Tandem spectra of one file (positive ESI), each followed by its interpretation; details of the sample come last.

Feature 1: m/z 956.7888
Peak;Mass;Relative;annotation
1;107.0852;0.331;C8H11+
2;109.1008;0.532;C8H13+
3;121.1007;0.330;C9H13+
4;259.2053;0.269;C18H27O+
5;277.2155;0.568;C18H29O2+
6;293.2104;0.541;C18H29O3+
7;313.2733;0.292;C19H37O3+
8;353.2302;0.339;C20H33O5+
9;467.3730;0.806;C28H51O5+
10;483.3668;0.266;C28H51O6+
11;493.3883;0.406;C30H53O5+
12;551.5048;0.468;C38H65NO+•
13;575.5035;0.355;C37H67O4+
14;577.5180;0.700;C37H69O4+
15;589.4825;0.423;C37H65O5+
16;599.5022;0.655;C39H67O4+
17;601.5178;0.396;C39H69O4+
18;603.5331;0.982;C39H71O4+
19;611.4629;0.263;
20;613.4814;0.429;C39H65O5+
21;615.4957;0.361;C39H67O5+
22;629.4766;1.000;C39H65O6+
23;631.4924;0.542;C39H67O6+
24;639.4964;0.648;C41H67O5+
25;665.5118;0.280;
26;673.4983;0.398;
27;674.5040;0.670;
28;938.7577;0.540;C59H102O8+•
ID: Ion formula probably C59H106NO8+. This scan alone may not settle the call. (p = 0.90). Retention 9.7 min. CE 35.

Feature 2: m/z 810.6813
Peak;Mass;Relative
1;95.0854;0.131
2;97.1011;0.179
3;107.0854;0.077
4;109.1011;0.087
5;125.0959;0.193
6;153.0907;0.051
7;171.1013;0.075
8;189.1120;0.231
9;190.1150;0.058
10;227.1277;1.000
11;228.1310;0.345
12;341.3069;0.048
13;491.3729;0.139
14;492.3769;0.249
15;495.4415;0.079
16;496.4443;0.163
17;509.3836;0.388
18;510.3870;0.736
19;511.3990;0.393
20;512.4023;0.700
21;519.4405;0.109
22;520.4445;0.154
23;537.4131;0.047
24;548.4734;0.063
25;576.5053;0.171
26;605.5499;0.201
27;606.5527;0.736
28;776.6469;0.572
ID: C48H92NO8+; most likely C48H88O8 as [M+NH4]+. No structure assigned. Retention 9.7 min. CE 35.

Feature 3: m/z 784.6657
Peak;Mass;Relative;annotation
1;89.0595;0.031;
2;95.0854;0.086;C7H11+
3;97.1010;0.175;C7H13+
4;107.0854;0.042;C8H11+
5;109.1010;0.080;C8H13+
6;111.1166;0.025;
7;123.1166;0.042;C9H15+
8;125.0960;0.258;C8H13O+
9;135.0801;0.031;
10;171.1014;0.100;C9H15O3+
11;189.1120;0.187;C9H17O4+
12;227.1277;1.000;C12H19O4+
13;239.2365;0.030;
14;313.2742;0.054;C19H37O3+
15;341.3033;0.046;C21H41O3+
16;483.3679;0.937;C28H51O6+
17;484.4100;0.034;
18;493.3875;0.030;
19;493.4257;0.034;
20;495.4409;0.033;
21;511.3988;0.909;C30H55O6+
22;549.4851;0.028;
23;579.5338;0.777;C37H71O4+
24;605.5534;0.030;
25;606.5527;0.033;
26;607.5563;0.083;
27;669.8951;0.021;
28;749.6277;0.613;C46H85O7+
ID: Ion formula probably C46H90NO8+. Retention 9.7 min. CE 35.

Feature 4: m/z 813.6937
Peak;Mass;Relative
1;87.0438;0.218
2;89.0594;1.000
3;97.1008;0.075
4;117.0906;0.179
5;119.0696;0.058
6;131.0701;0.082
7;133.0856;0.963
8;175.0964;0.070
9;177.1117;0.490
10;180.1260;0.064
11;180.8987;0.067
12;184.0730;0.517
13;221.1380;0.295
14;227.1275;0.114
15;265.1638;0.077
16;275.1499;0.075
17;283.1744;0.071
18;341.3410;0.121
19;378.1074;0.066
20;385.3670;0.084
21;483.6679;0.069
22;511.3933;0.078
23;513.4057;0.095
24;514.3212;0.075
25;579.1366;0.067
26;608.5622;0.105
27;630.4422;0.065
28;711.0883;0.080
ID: Small ions: 131.0701 C6H11O3+, 119.0696 C5H11O3+, 117.0906 C6H13O2+, 97.1008 C7H13+, 89.0594 C4H9O2+, 87.0438 C4H7O2+. Often a marker: 89.0594 (polyethylene glycol unit); isomers are possible. The spectrum may be mixed. Retention 9.7 min. CE 35.

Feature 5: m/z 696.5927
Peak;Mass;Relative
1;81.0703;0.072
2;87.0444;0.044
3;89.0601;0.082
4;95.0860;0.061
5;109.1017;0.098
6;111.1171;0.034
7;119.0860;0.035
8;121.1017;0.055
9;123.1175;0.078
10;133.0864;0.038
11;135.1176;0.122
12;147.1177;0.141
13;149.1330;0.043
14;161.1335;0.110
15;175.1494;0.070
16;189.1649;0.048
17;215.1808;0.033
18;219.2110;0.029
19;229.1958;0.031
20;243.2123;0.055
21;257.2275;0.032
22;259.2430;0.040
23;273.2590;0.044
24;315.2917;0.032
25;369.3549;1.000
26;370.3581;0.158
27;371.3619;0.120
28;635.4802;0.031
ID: Ion formula probably C45H78NO4+. This scan alone may not settle the call. Retention 9.7 min. CE 35.

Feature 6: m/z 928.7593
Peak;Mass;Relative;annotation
1;95.0853;0.142;C7H11+
2;97.1009;0.039;
3;105.0696;0.040;
4;107.0853;0.067;C8H11+
5;109.1009;0.085;C8H13+
6;119.0853;0.038;
7;121.1009;0.081;C9H13+
8;133.1008;0.043;
9;135.1166;0.067;C10H15+
10;149.1324;0.038;
11;151.1115;0.043;C10H15O+
12;275.2007;0.048;C18H27O2+
13;277.2165;0.051;C18H29O2+
14;291.1952;0.095;C18H27O3+
15;293.2110;0.662;C18H29O3+
16;339.2895;0.040;C21H39O3+
17;575.5037;0.043;C37H67O4+
18;577.5187;0.070;C37H69O4+
19;597.4877;0.065;C39H65O4+
20;599.5033;0.178;C39H67O4+
21;601.5193;0.456;C39H69O4+
22;603.5349;0.183;C39H71O4+
23;611.4666;0.076;C39H63O5+
24;613.4827;0.089;C39H65O5+
25;629.4778;1.000;C39H65O6+
26;631.4938;0.421;C39H67O6+
27;877.7259;0.087;
28;893.7215;0.069;C57H97O7+
ID: Ion formula probably C57H102NO8+. Retention 9.7 min. CE 35.

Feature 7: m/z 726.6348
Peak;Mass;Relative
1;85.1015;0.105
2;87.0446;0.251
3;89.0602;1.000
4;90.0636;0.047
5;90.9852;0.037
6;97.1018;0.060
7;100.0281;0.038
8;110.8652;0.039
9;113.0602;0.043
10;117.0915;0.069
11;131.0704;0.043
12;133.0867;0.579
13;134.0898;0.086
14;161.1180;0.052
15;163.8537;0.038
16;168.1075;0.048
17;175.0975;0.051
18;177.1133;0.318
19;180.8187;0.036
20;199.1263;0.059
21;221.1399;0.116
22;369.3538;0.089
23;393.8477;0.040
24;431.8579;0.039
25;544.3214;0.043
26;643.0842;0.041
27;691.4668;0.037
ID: Small ions: 117.0915 C6H13O2+, 89.0602 C4H9O2+, 87.0446 C4H7O2+, 85.1015 C6H13+. Often a marker: 89.0602 (polyethylene glycol unit); isomers are possible. The spectrum may be mixed. Retention 9.7 min. CE 35.

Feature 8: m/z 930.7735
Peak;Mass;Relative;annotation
1;95.0853;0.258;C7H11+
2;107.0853;0.114;C8H11+
3;109.1009;0.199;C8H13+
4;121.1009;0.160;C9H13+
5;133.1010;0.097;
6;135.1167;0.081;C10H15+
7;275.2001;0.144;C18H27O2+
8;277.2159;0.194;C18H29O2+
9;293.2110;0.192;C18H29O3+
10;294.2145;0.087;
11;339.2894;0.180;C21H39O3+
12;491.3732;0.284;C30H51O5+
13;493.3892;0.278;C30H53O5+
14;531.4050;0.197;C33H55O5+
15;533.4205;0.115;C33H57O5+
16;575.4993;0.108;
17;577.5170;0.101;C37H69O4+
18;601.5187;1.000;C39H69O4+
19;602.5241;0.114;
20;603.5311;0.265;C39H71O4+
21;613.4825;0.771;C39H65O5+
22;615.4982;0.367;C39H67O5+
23;617.5100;0.096;C39H69O5+
24;629.4783;0.230;C39H65O6+
25;630.4803;0.129;
26;631.4887;0.473;
27;877.7268;0.140;C57H97O6+
28;895.7339;0.230;C57H99O7+
ID: Ion formula probably C57H104NO8+. Retention 9.7 min. CE 35.

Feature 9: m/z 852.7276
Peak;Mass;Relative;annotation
1;93.0697;0.089;C7H9+
2;95.0853;0.273;C7H11+
3;97.1009;0.079;C7H13+
4;107.0853;0.054;C8H11+
5;109.1009;0.172;C8H13+
6;121.1009;0.113;C9H13+
7;123.1166;0.078;C9H15+
8;133.1011;0.050;
9;135.1166;0.097;C10H15+
10;149.1322;0.044;C11H17+
11;245.2259;0.048;C18H29+
12;263.2368;0.092;C18H31O+
13;279.2319;0.061;C18H31O2+
14;339.2894;0.043;C21H39O3+
15;519.4409;0.337;C33H59O4+
16;521.4565;1.000;C33H61O4+
17;535.4357;0.191;C33H59O5+
18;545.4567;0.292;
19;547.4722;0.274;C35H63O4+
20;549.4877;0.459;C35H65O4+
21;561.4511;0.190;
22;563.4669;0.244;C35H63O5+
23;573.4875;0.342;
24;575.5031;0.064;C37H67O4+
25;589.4830;0.201;
26;601.5195;0.270;
27;617.5137;0.161;
28;801.6957;0.133;
ID: C51H98NO8+; most likely C51H94O8 as [M+NH4]+. No structure assigned. (p = 0.72). Retention 9.7 min. CE 35.

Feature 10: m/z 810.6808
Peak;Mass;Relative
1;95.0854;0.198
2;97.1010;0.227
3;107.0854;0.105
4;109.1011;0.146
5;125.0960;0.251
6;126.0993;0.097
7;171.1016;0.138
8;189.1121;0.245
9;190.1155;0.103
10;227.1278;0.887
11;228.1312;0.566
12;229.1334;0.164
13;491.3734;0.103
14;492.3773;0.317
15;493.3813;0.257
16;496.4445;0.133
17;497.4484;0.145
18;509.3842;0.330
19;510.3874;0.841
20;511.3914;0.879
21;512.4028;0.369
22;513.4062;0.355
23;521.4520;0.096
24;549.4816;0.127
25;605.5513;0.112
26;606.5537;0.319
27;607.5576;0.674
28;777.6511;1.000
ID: Ion formula probably C48H92NO8+. Retention 9.8 min. CE 35.

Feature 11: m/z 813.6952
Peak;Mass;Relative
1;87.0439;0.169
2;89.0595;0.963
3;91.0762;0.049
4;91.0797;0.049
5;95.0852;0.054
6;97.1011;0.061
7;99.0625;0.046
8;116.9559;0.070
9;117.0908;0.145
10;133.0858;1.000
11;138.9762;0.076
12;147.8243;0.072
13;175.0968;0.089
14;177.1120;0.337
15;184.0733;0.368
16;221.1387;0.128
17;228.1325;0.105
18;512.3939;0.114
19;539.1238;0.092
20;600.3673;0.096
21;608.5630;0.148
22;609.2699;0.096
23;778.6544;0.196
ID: Small ions: 117.0908 C6H13O2+, 97.1011 C7H13+, 95.0852 C7H11+, 89.0595 C4H9O2+, 87.0439 C4H7O2+. Often a marker: 89.0595 (polyethylene glycol unit); isomers are possible. The spectrum may be mixed. Retention 9.8 min. CE 35.

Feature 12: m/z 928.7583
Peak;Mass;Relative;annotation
1;95.0852;0.121;C7H11+
2;105.0697;0.051;C8H9+
3;107.0851;0.053;C8H11+
4;109.1009;0.093;C8H13+
5;119.0853;0.043;C9H11+
6;121.1009;0.071;C9H13+
7;133.1008;0.034;
8;135.1165;0.069;C10H15+
9;147.1165;0.040;
10;161.1327;0.041;C12H17+
11;291.1953;0.114;C18H27O3+
12;293.2108;0.367;C18H29O3+
13;317.2121;0.038;
14;339.2896;0.040;
15;575.5024;0.050;C37H67O4+
16;577.5183;0.071;C37H69O4+
17;597.4868;0.052;C39H65O4+
18;599.5037;0.096;C39H67O4+
19;601.5188;0.287;C39H69O4+
20;603.5342;0.283;C39H71O4+
21;611.4667;0.049;C39H63O5+
22;613.4841;0.039;
23;629.4771;1.000;C39H65O6+
24;629.5388;0.034;
25;631.4929;0.271;C39H67O6+
26;637.4813;0.033;
27;877.7291;0.066;
28;893.7208;0.049;C57H97O7+
ID: Ion formula probably C57H102NO8+. Retention 9.8 min. CE 35.

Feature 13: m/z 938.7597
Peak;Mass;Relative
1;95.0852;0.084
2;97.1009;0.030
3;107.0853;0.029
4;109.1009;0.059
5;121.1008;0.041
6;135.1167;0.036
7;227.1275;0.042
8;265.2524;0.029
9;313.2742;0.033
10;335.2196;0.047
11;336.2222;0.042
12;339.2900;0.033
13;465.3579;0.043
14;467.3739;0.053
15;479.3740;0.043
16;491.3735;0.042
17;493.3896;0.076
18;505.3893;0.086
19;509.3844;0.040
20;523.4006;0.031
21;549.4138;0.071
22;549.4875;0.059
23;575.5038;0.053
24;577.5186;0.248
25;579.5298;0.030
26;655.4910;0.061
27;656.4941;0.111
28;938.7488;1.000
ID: Small ions: 135.1167 C10H15+, 121.1008 C9H13+, 109.1009 C8H13+, 107.0853 C8H11+, 97.1009 C7H13+, 95.0852 C7H11+. Retention 9.8 min. CE 35.

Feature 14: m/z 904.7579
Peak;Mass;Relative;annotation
1;93.0696;0.194;C7H9+
2;95.0852;0.430;C7H11+
3;109.1009;0.215;C8H13+
4;121.1009;0.309;C9H13+
5;133.0857;0.265;
6;133.1008;0.173;
7;135.1166;0.241;C10H15+
8;275.2002;0.399;C18H27O2+
9;277.2160;0.300;C18H29O2+
10;293.2105;0.344;C18H29O3+
11;339.2888;0.169;C21H39O3+
12;491.3727;0.159;C30H51O5+
13;549.4872;0.184;C35H65O4+
14;573.4868;0.658;C37H65O4+
15;575.5024;1.000;C37H67O4+
16;577.5168;0.762;C37H69O4+
17;587.4661;0.577;C37H63O5+
18;589.4828;0.269;C37H65O5+
19;591.4979;0.196;C37H67O5+
20;599.5020;0.342;C39H67O4+
21;604.4651;0.188;
22;605.4734;0.474;
23;613.4814;0.613;
24;615.4977;0.519;C39H67O5+
25;631.4897;0.694;C39H67O6+
26;633.5020;0.173;
27;853.7264;0.237;
28;869.7157;0.356;
ID: Ion formula probably C55H102NO8+. Retention 9.8 min. CE 35.

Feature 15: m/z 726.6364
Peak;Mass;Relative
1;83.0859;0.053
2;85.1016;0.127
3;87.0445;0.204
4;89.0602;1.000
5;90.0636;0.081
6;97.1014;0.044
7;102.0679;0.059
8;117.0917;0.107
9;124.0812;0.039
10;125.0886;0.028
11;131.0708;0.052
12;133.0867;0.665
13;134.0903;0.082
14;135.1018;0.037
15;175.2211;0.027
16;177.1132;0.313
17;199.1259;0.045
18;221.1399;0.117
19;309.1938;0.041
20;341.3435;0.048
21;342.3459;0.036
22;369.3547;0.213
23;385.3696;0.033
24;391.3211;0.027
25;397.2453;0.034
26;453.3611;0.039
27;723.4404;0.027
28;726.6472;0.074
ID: Small ions: 89.0602 C4H9O2+, 87.0445 C4H7O2+, 85.1016 C6H13+, 83.0859 C6H11+. Often a marker: 89.0602 (polyethylene glycol unit); isomers are possible. The spectrum may be mixed. Retention 9.8 min. CE 35.

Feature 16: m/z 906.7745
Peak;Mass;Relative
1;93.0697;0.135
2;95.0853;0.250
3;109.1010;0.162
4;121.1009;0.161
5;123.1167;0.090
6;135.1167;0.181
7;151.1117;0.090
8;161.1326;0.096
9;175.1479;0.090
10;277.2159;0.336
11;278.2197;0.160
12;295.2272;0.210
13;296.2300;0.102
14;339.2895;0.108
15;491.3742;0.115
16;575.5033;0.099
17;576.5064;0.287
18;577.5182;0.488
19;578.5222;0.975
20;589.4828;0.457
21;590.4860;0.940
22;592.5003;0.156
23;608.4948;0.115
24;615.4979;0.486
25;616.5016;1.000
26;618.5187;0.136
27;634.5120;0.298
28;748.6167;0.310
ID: Composition C55H104NO8+; not identified further. Retention 9.8 min. CE 35.

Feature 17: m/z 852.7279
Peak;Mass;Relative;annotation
1;93.0696;0.106;C7H9+
2;95.0852;0.359;C7H11+
3;97.1009;0.063;C7H13+
4;107.0852;0.090;C8H11+
5;109.1008;0.247;C8H13+
6;121.1009;0.164;C9H13+
7;123.1164;0.118;C9H15+
8;135.1165;0.136;C10H15+
9;235.2052;0.077;C16H27O+
10;237.2205;0.063;C16H29O+
11;245.2260;0.068;C18H29+
12;263.2366;0.105;C18H31O+
13;313.2730;0.076;C19H37O3+
14;519.4409;0.363;C33H59O4+
15;521.4561;1.000;C33H61O4+
16;535.4354;0.153;C33H59O5+
17;545.4563;0.472;
18;547.4719;0.478;C35H63O4+
19;549.4872;0.657;C35H65O4+
20;561.4508;0.226;
21;563.4663;0.210;C35H63O5+
22;573.4873;0.361;
23;575.5016;0.111;C37H67O4+
24;589.4818;0.171;
25;591.4976;0.099;C37H67O5+
26;601.5184;0.232;
27;617.5141;0.103;
28;801.6961;0.122;
ID: C51H98NO8+; most likely C51H94O8 as [M+NH4]+. No structure assigned. (p = 0.72). Retention 9.8 min. CE 35.

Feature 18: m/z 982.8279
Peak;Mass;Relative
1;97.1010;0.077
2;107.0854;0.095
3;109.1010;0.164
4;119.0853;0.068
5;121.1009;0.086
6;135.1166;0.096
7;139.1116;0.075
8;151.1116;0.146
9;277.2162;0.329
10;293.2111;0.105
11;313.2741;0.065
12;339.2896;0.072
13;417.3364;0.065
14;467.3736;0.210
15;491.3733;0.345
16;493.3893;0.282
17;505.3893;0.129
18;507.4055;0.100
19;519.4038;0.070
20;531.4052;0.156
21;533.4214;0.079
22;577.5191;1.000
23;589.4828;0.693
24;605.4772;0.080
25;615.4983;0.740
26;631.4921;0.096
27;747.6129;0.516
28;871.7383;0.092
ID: Small ions: 151.1116 C10H15O+, 139.1116 C9H15O+, 135.1166 C10H15+, 121.1009 C9H13+, 119.0853 C9H11+, 109.1010 C8H13+, 107.0854 C8H11+, 97.1010 C7H13+. Retention 9.8 min. CE 35.

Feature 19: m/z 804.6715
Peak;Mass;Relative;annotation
1;89.0595;0.107;
2;93.0699;0.040;C7H9+
3;95.0853;0.092;C7H11+
4;105.0696;0.048;C8H9+
5;109.1008;0.046;C8H13+
6;119.0853;0.038;
7;121.0646;0.122;C8H9O+
8;121.1009;0.070;C9H13+
9;123.0802;0.115;C8H11O+
10;133.0858;0.115;
11;137.0958;0.043;C9H13O+
12;159.0267;0.038;
13;165.0908;0.308;C10H13O2+
14;184.0731;0.045;
15;213.8902;0.050;
16;239.1272;0.084;C13H19O4+
17;241.2162;0.052;C15H29O2+
18;248.0344;0.043;
19;263.0529;0.046;
20;267.8867;0.043;
21;321.0729;0.049;
22;339.2899;0.132;C21H39O3+
23;341.3045;0.143;C21H41O3+
24;395.3172;0.070;
25;503.3735;0.825;C31H51O5+
26;505.3891;1.000;C31H53O5+
27;531.4034;0.105;C33H55O5+
28;605.5502;0.397;C39H73O4+
ID: Ion formula probably C49H90NO7+. Retention 9.8 min. CE 35.

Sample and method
Organism: Homo sapiens
MS platform: Obitrap ID-X Tribrid
Sample: clinical group: deceased body donor; method: reversed-phase C18, positive ESI, lipidomics; time: 2-10 days (fresh, pre-placement); material: tibial bone; decomposition stage: Fresh
Dataset: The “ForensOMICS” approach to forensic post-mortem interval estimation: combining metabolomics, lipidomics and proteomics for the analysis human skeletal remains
